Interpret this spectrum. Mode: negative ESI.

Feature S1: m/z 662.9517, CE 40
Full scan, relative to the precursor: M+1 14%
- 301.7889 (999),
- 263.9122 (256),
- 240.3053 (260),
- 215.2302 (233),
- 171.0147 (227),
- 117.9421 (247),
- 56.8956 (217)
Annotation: Likely inorganic or metal-containing ion. Eluted at 65 s.

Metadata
Species: Homo sapiens; Rickettsia parkeri
Acquired on: Thermo Q Exactive HF hybrid Orbitrap
Strain: A549
Treatment: Rickettsia parkeri infection
Time: 4 days
Material: A549 cells
Project: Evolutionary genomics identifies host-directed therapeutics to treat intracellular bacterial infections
